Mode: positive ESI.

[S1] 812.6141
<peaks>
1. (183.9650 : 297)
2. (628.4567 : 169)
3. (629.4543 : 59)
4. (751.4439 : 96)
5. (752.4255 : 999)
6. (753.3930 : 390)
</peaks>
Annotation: Best ion formula, uncertain: C46H87NO8P+. Some main peaks are unassigned, so the spectrum may be mixed. Retention time: 21.9 min.

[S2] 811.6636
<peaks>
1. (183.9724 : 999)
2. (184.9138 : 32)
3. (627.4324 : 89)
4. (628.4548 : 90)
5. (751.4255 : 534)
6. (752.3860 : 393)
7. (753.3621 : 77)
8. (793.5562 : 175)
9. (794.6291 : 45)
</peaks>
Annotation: Best ion formula, uncertain: C47H92N2O6P+. A better scan would help confirm this. Some main peaks are unassigned, so the spectrum may be mixed. Retention time: 22.1 min.

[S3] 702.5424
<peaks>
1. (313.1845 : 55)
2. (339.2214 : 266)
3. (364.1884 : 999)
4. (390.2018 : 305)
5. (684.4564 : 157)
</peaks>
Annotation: Ion C39H77NO7P+, likely [M+H]+ of C39H76NO7P; structure open. Likely class: Glycerophospholipids. A better scan would help confirm this. (p = 0.92). Retention time: 21.7 min.
Fragment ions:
- 364.1884 C16H31NO6P+

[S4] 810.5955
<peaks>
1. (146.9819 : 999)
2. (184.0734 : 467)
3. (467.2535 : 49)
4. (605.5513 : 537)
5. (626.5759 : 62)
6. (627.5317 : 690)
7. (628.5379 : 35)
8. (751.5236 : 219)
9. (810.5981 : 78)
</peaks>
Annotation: Ion formula C44H86NNaO8P+; adduct and structure open. A better scan would help confirm this. (p = 0.92). Retention time: 22.0 min.
Fragment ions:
- 146.9819 C2H5NaO4P+
- 467.2535 C23H41NaO6P+
- 605.5513 C39H73O4+
- 627.5317 C39H72NaO4+
- 751.5236 C41H77NaO8P+ (C3H9N lost)
- 810.5981 C44H86NNaO8P+ precursor

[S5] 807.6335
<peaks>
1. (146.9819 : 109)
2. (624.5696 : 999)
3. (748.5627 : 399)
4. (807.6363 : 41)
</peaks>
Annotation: A weak lead: SM 40:2;O2, C45H89N2O6P, [M+Na]+. (p = 0.51). Retention time: 22.2 min.
Fragment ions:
- 146.9819 C2H5NaO4P+
- 748.5627 C42H80NNaO6P+ (C3H9N lost)
- 807.6363 C45H89N2NaO6P+ precursor

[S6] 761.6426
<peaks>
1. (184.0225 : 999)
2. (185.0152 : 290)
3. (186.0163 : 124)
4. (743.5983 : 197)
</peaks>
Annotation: Best ion formula, uncertain: C43H88N2O6P+. The selected precursor is its M+2 isotope peak. Retention time: 22.0 min.

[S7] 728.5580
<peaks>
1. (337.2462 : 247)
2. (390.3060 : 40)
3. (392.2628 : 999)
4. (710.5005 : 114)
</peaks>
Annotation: Best ion formula, uncertain: C41H79NO7P+. Likely class: Glycerophospholipids. A better scan would help confirm this. (p = 0.79). Retention time: 22.0 min.

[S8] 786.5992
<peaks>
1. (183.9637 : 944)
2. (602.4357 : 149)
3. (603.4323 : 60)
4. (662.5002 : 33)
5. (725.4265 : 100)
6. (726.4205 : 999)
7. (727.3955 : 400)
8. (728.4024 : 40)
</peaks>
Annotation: Best ion formula, uncertain: C44H85NO8P+. Some main peaks are unassigned, so the spectrum may be mixed. Retention time: 21.9 min.

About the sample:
Organism or sample type: Homo sapiens
MS platform: LTQ Velos ETD
Material: blood plasma
Clinical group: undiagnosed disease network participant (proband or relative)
Method: LC-MS/MS lipidomics positive mode
Data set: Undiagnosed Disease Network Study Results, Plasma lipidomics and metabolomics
